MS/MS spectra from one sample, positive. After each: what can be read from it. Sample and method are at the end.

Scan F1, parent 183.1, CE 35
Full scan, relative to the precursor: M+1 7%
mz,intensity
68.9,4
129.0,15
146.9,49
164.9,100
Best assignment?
Ion formula probably C6H15O6+. The call may need more than this one scan. It comes off at 2730 s.

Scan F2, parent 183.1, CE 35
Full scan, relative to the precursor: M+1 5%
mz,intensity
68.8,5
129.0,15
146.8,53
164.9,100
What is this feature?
Ion formula probably C6H15O6+. The call may need more than this one scan. It comes off at 2726 s.

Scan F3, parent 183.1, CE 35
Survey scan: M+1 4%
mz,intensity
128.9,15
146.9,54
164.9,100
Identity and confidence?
Ion formula probably C6H15O6+. The call may need more than this one scan. It comes off at 2701 s.

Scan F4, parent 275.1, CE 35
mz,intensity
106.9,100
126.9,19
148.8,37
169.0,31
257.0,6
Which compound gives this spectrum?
Ion formula probably C15H15O5+. The call may need more than this one scan. It comes off at 2730 s.

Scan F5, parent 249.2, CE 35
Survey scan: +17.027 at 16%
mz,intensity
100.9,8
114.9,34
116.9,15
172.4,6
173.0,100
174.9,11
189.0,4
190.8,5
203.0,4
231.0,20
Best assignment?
Ion formula probably C13H29O4+. The call may need more than this one scan. It comes off at 2727 s.

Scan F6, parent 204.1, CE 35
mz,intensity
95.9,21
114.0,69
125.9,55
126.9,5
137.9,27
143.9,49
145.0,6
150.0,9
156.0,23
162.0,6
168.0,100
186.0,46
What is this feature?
Ion formula probably C8H14NO5+. The call may need more than this one scan. It comes off at 2715 s.

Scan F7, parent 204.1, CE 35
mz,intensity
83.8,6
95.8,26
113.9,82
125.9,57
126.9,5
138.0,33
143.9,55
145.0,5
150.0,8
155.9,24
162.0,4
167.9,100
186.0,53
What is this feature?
Ion formula probably C8H14NO5+. The call may need more than this one scan. It comes off at 2710 s.

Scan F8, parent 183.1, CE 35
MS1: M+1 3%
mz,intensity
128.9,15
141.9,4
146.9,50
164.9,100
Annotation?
Ion formula probably C6H15O6+. The call may need more than this one scan. It comes off at 2663 s.

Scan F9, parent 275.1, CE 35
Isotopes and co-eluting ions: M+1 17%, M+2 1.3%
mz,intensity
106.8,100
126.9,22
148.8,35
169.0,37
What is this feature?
Ion formula probably C15H15O5+. The call may need more than this one scan. It comes off at 2693 s.

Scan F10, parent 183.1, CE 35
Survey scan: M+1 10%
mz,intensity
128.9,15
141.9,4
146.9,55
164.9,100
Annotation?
Ion formula probably C6H15O6+. The call may need more than this one scan. It comes off at 2697 s.

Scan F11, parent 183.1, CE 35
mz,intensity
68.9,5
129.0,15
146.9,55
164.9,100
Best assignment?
Ion formula probably C6H15O6+. The call may need more than this one scan. It comes off at 2673 s.

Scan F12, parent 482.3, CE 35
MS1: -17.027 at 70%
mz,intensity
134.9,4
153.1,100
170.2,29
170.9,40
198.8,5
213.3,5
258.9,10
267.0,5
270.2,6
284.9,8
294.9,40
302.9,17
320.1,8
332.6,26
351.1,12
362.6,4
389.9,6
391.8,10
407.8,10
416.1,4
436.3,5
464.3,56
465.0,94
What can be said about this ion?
Ion formula probably C21H40NO11+. The call may need more than this one scan. It comes off at 2659 s.

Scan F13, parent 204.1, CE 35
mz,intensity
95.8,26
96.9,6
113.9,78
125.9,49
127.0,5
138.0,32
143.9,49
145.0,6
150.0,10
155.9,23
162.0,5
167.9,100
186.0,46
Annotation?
Ion formula probably C8H14NO5+. The call may need more than this one scan. It comes off at 2660 s.

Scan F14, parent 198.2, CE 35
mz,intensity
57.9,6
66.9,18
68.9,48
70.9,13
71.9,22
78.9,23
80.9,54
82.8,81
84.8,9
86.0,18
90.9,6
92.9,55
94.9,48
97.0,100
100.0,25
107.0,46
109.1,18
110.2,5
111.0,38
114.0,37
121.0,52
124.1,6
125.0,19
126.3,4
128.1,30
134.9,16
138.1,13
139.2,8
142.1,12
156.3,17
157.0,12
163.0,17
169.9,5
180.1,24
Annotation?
Ion formula probably C12H24NO+. The call may need more than this one scan. It comes off at 2736 s.

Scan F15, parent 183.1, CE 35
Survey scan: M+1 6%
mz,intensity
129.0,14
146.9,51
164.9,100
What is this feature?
Ion formula probably C6H15O6+. The call may need more than this one scan. It comes off at 2640 s.

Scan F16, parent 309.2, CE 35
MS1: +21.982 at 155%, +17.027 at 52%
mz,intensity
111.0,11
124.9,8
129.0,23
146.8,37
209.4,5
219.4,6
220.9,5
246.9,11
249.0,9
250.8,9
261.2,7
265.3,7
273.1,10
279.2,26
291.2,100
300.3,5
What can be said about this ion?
Ion formula probably C14H29O7+. The call may need more than this one scan. It comes off at 2727 s.

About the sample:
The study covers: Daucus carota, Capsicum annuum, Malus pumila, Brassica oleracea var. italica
Instrument: LTQ-FT (Thermo Fisher Scientific)
Sample metadata: isolate: KDRI2022_SE62_KP001; tissue: fruit; organism: Malus pumila
Data set: LC-MS analysis of 15 vegetables and fruits
